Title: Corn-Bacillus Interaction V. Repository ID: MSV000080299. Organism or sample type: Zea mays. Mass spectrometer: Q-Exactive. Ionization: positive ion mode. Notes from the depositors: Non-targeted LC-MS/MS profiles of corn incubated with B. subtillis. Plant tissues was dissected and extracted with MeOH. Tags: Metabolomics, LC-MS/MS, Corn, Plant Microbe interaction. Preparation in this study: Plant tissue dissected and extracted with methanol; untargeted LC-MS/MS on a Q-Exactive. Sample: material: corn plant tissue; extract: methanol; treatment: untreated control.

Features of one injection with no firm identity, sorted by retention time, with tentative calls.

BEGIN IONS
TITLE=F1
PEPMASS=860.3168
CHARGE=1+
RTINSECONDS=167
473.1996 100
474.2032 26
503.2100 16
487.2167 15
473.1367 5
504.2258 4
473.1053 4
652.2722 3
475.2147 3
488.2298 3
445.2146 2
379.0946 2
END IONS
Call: Best ion formula, uncertain: C42H51N3NaO15+. Another ion of the same compound would help confirm this.

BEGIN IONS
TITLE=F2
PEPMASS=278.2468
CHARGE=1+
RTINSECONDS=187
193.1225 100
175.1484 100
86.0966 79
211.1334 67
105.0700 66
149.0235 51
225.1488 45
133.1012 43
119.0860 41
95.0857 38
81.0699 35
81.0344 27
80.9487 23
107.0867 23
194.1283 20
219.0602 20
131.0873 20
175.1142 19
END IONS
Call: Low-mass fragments fit 133.1012 C10H13+, 119.0860 C9H11+, 105.0700 C8H9+, 95.0857 C7H11+, 86.0966 C5H12N+, 81.0699 C6H9+. Commonly read as 86.0966 (leucine or isoleucine immonium), though other structures fit. Formula: undetermined. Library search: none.

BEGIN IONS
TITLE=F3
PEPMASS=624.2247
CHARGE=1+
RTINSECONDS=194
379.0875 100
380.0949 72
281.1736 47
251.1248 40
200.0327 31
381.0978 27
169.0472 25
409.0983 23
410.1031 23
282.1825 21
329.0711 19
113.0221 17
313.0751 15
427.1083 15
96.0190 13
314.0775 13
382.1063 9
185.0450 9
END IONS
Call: Low-mass fragments fit 96.0190 C3H2N3O+. Formula: undetermined. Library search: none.
